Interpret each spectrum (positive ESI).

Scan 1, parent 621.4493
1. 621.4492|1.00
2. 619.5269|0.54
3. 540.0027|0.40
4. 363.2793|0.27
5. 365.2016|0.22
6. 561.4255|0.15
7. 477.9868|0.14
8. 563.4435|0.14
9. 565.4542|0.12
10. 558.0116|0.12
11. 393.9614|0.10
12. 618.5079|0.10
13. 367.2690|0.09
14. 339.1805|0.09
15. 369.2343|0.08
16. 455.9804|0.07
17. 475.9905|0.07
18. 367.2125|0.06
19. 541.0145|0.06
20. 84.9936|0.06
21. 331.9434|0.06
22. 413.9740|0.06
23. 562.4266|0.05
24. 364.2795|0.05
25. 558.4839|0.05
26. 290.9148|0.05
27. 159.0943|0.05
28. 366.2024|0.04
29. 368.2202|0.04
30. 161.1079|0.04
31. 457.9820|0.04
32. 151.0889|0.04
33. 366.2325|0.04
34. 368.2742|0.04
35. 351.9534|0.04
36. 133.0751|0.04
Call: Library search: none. No formula scored well. Precursor loses C2H4O2 to 561.4255. Low-mass fragments fit 161.1079 C10H13N2+. Retention 10.5 min.

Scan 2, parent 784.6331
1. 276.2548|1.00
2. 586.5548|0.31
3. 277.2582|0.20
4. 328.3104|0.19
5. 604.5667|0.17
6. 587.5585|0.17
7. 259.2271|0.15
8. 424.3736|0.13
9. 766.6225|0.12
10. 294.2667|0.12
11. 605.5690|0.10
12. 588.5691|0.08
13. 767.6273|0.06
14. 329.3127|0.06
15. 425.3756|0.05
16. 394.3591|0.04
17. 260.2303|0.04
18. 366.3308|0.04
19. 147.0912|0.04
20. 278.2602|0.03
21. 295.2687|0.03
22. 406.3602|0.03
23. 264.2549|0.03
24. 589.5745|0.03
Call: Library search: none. No formula scored well. Precursor loses H2O to 766.6225, C6H12O6 to 604.5667. Retention 10.5 min.

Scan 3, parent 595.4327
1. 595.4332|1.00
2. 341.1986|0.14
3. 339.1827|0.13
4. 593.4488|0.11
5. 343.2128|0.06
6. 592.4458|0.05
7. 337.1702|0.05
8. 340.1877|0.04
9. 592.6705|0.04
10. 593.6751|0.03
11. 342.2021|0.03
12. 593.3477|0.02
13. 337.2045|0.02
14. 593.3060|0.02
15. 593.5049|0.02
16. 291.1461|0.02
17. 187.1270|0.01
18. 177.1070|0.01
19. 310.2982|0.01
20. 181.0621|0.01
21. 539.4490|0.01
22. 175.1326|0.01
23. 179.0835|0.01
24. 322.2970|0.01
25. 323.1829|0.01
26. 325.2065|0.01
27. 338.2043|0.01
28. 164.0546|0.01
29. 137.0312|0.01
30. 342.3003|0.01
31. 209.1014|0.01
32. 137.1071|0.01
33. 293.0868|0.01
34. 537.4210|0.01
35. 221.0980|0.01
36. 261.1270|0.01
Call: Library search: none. No formula scored well. Low-mass fragments fit 137.1071 C8H13N2+. Retention 10.1 min.

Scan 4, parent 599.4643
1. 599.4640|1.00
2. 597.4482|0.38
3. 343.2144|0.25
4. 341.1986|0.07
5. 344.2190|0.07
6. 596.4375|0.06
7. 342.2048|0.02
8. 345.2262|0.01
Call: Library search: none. Tentative formulas, best first: C33H63N2O7+ 0.75. Top candidate: [M+H]+ of C33H62N2O7. Retention 9.9 min.

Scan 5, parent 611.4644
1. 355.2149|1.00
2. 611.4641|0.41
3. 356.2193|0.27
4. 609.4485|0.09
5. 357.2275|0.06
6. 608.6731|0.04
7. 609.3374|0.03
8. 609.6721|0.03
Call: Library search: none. Tentative formulas, best first: C34H63N2O7+ 0.08. Retention 10.3 min.

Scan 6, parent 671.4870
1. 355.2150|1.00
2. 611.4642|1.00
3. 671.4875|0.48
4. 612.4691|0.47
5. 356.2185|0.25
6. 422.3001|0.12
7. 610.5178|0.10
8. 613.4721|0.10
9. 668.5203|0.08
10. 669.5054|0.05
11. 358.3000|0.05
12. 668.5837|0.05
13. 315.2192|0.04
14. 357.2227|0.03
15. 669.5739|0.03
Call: Ion formula probably C39H68NaO7+. Retention 10.0 min.

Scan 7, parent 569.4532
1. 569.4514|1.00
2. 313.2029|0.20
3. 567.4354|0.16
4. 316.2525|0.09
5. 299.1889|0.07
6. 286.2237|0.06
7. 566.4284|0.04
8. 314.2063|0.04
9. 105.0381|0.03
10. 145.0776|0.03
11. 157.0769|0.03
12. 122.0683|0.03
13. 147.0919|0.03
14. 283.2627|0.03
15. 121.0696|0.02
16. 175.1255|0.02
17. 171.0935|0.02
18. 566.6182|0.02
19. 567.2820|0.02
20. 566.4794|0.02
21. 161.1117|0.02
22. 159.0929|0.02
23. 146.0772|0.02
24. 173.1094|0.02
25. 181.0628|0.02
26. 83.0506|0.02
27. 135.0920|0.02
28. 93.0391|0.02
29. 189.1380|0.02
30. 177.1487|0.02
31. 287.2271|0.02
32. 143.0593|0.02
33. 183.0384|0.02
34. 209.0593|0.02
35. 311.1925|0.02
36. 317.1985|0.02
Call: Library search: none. No formula scored well. Low-mass fragments fit 147.0919 C9H11N2+, 135.0920 C8H11N2+. Retention 10.5 min.

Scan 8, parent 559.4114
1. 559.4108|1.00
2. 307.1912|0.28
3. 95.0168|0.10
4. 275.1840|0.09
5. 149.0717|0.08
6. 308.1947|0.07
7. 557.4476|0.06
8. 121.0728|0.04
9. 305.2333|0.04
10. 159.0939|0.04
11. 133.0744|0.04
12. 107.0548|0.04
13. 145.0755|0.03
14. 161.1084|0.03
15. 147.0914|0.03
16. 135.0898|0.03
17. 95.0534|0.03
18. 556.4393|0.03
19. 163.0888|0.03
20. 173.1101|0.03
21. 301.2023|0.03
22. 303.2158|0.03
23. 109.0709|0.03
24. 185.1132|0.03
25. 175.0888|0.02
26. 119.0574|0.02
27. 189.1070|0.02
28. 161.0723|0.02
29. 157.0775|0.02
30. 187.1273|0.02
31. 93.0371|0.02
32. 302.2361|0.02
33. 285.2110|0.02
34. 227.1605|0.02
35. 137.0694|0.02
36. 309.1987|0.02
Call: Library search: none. No formula scored well. Low-mass fragments fit 147.0914 C9H11N2+, 145.0755 C9H9N2+. Retention 10.3 min.

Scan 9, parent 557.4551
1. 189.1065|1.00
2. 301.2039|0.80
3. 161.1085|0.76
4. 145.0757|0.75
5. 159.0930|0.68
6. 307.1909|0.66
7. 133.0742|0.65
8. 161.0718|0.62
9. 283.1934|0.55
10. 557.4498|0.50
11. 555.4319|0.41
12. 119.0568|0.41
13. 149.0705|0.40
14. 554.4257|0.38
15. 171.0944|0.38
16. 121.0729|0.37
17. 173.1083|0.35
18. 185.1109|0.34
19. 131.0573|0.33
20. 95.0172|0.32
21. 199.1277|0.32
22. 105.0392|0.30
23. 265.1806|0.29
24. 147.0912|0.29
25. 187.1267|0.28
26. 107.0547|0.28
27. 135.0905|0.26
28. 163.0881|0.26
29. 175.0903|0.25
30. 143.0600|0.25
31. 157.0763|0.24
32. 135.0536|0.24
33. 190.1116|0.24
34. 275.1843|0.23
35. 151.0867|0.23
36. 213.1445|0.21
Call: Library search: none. No formula scored well. Low-mass fragments fit 157.0763 C10H9N2+, 151.0867 C8H11N2O+, 149.0705 C8H9N2O+, 147.0912 C9H11N2+, 145.0757 C9H9N2+, 143.0600 C9H7N2+. Retention 10.2 min.

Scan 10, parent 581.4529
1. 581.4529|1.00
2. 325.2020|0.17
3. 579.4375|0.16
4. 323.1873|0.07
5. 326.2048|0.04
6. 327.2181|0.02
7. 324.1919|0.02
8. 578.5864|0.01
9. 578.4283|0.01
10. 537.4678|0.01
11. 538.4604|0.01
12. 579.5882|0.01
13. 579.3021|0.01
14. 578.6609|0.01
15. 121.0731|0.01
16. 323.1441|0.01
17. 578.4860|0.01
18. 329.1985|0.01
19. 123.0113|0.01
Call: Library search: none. Tentative formulas, best first: C33H61N2O6+ 0.12. Retention 10.5 min.

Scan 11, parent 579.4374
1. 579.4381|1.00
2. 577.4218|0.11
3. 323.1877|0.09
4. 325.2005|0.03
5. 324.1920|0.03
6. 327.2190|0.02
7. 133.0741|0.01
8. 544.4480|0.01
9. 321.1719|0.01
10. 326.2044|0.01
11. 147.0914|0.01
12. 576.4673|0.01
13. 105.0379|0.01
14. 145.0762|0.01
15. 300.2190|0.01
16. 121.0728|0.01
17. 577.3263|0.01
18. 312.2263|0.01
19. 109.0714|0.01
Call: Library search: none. No formula scored well. Low-mass fragments fit 147.0914 C9H11N2+, 145.0762 C9H9N2+. Retention 10.0 min.

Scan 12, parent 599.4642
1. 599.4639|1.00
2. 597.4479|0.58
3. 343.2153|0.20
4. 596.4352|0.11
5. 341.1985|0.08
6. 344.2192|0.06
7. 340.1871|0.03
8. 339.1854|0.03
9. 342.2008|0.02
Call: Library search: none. Tentative formulas, best first: C33H63N2O7+ 0.61. Top candidate: [M+H]+ of C33H62N2O7. Retention 10.0 min.

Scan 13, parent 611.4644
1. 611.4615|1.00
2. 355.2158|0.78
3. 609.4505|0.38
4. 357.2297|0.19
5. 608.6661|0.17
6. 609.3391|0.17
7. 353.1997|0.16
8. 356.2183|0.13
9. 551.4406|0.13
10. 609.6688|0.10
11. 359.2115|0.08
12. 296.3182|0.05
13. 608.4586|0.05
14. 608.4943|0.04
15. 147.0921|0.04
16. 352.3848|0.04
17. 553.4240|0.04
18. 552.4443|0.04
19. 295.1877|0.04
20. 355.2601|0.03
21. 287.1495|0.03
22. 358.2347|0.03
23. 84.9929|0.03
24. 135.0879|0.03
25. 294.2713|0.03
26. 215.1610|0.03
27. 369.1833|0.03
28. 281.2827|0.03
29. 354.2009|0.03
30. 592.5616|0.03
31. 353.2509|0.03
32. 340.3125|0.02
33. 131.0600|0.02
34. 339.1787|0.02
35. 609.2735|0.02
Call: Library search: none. No formula scored well. Precursor loses C2H4O2 to 551.4406. Low-mass fragments fit 147.0921 C9H11N2+. Retention 10.3 min.

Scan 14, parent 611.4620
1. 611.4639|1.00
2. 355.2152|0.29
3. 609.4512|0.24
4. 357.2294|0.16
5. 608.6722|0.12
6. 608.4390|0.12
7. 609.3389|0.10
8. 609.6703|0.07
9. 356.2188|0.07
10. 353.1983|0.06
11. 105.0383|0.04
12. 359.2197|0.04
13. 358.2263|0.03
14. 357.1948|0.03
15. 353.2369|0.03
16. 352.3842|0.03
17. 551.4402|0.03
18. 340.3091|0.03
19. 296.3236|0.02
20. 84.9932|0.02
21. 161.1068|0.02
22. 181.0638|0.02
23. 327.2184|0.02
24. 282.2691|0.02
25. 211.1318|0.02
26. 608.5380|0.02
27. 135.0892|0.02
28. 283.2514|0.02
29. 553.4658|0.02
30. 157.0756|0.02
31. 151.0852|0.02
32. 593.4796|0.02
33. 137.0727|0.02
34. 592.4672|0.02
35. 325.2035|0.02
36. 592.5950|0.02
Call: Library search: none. No formula scored well. Low-mass fragments fit 161.1068 C10H13N2+, 157.0756 C10H9N2+. Retention 10.4 min.

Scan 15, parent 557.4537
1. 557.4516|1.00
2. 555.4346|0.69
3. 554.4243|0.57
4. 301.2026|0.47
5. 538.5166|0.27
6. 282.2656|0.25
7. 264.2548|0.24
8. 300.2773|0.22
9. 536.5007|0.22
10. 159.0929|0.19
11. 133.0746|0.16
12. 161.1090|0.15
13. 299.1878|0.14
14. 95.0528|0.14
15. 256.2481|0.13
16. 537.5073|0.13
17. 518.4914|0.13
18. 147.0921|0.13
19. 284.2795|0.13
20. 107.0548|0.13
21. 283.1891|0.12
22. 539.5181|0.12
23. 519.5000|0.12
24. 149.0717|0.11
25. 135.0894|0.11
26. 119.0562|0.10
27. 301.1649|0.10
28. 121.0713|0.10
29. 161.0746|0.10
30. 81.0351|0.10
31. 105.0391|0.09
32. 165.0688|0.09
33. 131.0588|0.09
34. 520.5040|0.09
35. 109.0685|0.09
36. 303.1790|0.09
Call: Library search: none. No formula scored well. Low-mass fragments fit 147.0921 C9H11N2+. Retention 10.2 min.

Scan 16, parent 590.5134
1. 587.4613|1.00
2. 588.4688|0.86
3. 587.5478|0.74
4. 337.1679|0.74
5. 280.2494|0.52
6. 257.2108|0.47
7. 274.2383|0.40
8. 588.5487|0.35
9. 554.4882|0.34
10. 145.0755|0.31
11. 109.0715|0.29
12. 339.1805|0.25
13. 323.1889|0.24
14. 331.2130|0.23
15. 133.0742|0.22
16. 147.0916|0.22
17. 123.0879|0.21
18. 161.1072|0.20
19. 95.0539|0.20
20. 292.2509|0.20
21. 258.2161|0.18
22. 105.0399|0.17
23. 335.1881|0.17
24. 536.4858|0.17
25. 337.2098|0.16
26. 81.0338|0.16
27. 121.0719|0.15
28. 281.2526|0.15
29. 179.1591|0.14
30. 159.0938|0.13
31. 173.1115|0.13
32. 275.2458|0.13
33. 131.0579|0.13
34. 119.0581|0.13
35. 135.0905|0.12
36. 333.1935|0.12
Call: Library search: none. No formula scored well. Low-mass fragments fit 161.1072 C10H13N2+, 147.0916 C9H11N2+, 145.0755 C9H9N2+, 81.0338 C5H5O+. Retention 10.1 min.

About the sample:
Organism or sample type: Sarcophyton glaucum
Instrument: maXis
Sample metadata: material: soft coral crude extract; extract: dichloromethane-methanol (1:1); method: C18 reverse phase, ESI positive, maXis; latitude and longitude as deposited: 7.27 N, 134.53 E; setting: Short Drop-Off; strain: S. glaucum clade F
Dataset: Sarcophyton coral samples from Palau
